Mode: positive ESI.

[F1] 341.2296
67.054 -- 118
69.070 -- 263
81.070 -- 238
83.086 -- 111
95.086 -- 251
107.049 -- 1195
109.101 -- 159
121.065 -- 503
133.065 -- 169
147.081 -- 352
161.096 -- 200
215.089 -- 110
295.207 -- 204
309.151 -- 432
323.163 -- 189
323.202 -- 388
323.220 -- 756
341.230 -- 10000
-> Losses from the precursor: H2O to 323.220. By mass alone: 121.065 C8H9O+, 109.101 C8H13+, 107.049 C7H7O+, 95.086 C7H11+, 83.086 C6H11+, 81.070 C6H9+, 69.070 C5H9+, 67.054 C5H7+. Candidate ion formulas, none certain: C17H34NaO5+, score 0.11. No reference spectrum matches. tR 18.3 min.

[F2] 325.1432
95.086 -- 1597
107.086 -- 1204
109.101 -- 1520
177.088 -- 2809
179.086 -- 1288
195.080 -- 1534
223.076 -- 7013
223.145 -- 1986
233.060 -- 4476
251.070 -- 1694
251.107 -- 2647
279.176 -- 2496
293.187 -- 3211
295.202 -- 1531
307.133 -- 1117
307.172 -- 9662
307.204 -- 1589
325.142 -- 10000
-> Composition C20H21O4+; not identified further. A better scan would help confirm this. tR 18.3 min.

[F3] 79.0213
61.011 -- 2170 C2H5S+ loss of H2O
62.019 -- 543
62.990 -- 233
63.998 -- 6475
79.021 -- 10000 C2H7OS+ precursor
-> Best structure, with high confidence: Dimethyl sulfoxide, C[S+](C)[O-] (C2H6OS, [M+H]+). Confidence 0.90. tR 18.3 min.
Ranked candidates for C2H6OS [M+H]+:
  90% Dimethyl sulfoxide, C[S+](C)[O-]
  10% none of these

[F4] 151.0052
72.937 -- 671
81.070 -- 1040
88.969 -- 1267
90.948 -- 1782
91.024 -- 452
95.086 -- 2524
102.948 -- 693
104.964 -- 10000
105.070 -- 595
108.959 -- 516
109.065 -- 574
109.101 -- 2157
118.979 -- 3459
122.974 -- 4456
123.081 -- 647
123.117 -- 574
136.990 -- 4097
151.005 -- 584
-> Reads as inorganic or metal-containing ion. Confidence 0.80. tR 18.3 min.

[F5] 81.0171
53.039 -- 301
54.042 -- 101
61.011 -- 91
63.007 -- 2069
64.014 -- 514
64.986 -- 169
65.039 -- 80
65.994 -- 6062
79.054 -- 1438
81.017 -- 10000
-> Losses from the precursor: H2O to 63.007. No confident formula. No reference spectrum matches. tR 18.4 min.

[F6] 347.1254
69.070 -- 2034 C5H9+
81.070 -- 2797 C6H9+
95.086 -- 4048 C7H11+
107.086 -- 2352 C8H11+
109.101 -- 3257 C8H13+
123.117 -- 1994 C9H15+
133.101 -- 1896 C10H13+
145.101 -- 1889 C11H13+
159.117 -- 1654 C12H15+
161.133 -- 1734 C12H17+
287.201 -- 2164
301.161 -- 2047
311.201 -- 1659
315.194 -- 2403
329.155 -- 5351
329.176 -- 2488
329.210 -- 3484
347.129 -- 10000 C20H20NaO4+ precursor
-> Composition C20H20NaO4+; not identified further. Another ion of the same compound would help confirm this. Confidence 0.90. tR 18.3 min.

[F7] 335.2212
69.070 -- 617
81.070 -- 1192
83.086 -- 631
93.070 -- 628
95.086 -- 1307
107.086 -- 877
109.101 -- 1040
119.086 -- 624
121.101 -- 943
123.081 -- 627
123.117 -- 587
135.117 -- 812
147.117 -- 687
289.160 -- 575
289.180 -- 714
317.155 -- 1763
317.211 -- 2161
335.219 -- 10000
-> Losses from the precursor: H2O to 317.211, C2H6O to 289.180. By mass alone: 147.117 C11H15+, 135.117 C10H15+, 123.117 C9H15+, 123.081 C8H11O+, 121.101 C9H13+, 119.086 C9H11+, 109.101 C8H13+, 107.086 C8H11+, 95.086 C7H11+, 93.070 C7H9+, 83.086 C6H11+, 81.070 C6H9+, 69.070 C5H9+. No confident formula. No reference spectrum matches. tR 18.3 min.

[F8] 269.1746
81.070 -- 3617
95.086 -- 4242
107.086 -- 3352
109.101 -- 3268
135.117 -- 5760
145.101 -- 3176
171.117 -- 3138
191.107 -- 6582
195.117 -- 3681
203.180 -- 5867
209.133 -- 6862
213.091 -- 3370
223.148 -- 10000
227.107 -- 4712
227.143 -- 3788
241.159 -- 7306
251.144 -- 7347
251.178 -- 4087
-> Composition C15H25O4+; not identified further. Another ion of the same compound would help confirm this. tR 18.2 min.

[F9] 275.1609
95.086 -- 923 C7H11+
119.086 -- 764 C9H11+
121.101 -- 721 C9H13+
145.101 -- 718 C11H13+
147.117 -- 702 C11H15+
159.117 -- 1451 C12H15+
173.133 -- 1075 C13H17+
175.112 -- 721 C12H15O+
201.128 -- 2041 C14H17O+ loss of CH7NaO2
215.143 -- 1183 C15H19O+ loss of H5NaO2
215.180 -- 1099
229.159 -- 900
229.195 -- 905
243.138 -- 739
257.153 -- 1272
257.190 -- 1459
261.149 -- 1147
275.163 -- 10000 C15H24NaO3+ precursor
-> Tentative composition C15H24NaO3+. Another ion of the same compound would help confirm this. Confidence 0.78. tR 18.2 min.

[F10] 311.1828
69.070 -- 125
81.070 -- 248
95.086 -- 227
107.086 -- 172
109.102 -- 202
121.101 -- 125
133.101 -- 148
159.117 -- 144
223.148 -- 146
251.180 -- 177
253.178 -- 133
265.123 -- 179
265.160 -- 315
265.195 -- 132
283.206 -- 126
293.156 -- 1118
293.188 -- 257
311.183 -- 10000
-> By mass alone: 159.117 C12H15+, 133.101 C10H13+, 121.101 C9H13+, 109.102 C8H13+, 107.086 C8H11+, 95.086 C7H11+, 81.070 C6H9+, 69.070 C5H9+. No confident formula. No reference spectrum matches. tR 18.2 min.

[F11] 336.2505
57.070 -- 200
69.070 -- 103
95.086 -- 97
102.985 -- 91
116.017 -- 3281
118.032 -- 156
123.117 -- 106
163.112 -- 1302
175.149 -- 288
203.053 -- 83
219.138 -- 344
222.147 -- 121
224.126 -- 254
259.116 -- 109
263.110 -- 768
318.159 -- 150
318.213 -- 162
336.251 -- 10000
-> Tentative composition C18H35NNaO3+. Another ion of the same compound would help confirm this. tR 18.3 min.

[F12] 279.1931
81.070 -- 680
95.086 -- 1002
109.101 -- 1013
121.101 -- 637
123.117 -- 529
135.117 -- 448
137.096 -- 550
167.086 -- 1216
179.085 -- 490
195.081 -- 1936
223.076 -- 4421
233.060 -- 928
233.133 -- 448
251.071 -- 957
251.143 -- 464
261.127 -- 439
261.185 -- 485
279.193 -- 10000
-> Tentative composition C15H28NaO3+. Another ion of the same compound would help confirm this. tR 18.3 min.

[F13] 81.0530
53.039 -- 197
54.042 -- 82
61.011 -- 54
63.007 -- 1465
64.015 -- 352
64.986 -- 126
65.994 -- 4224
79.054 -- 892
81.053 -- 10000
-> Tentative composition C5H6N+. What was isolated is the M+1 isotope of that ion. tR 18.2 min.

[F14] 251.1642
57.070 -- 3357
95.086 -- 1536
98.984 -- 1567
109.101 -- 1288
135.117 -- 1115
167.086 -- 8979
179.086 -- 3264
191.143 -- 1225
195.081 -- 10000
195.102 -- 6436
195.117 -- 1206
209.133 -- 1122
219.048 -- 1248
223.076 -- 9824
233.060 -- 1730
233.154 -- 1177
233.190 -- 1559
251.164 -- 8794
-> Likely formula C15H22O3 ([M+H]+, ion C15H23O3+). tR 18.4 min.

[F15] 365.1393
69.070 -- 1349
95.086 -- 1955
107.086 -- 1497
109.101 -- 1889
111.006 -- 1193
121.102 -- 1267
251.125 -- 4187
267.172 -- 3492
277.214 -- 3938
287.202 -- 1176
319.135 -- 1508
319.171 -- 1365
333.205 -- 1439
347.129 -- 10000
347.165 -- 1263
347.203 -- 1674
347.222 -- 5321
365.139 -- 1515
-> Losses from the precursor: H2O to 347.129, CH2O2 to 319.135. By mass alone: 121.102 C9H13+, 109.101 C8H13+, 107.086 C8H11+, 95.086 C7H11+, 69.070 C5H9+. No confident formula. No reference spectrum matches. tR 18.4 min.

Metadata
Instrument: Q Exactive HF
Sample metadata: material: river surface water; method: LC-HRMS Q Exactive HF, positive mode; setting: river, Luxembourg monitoring; extract: solid-phase extraction (HLB disk), acetonitrile/water 10:90
Project: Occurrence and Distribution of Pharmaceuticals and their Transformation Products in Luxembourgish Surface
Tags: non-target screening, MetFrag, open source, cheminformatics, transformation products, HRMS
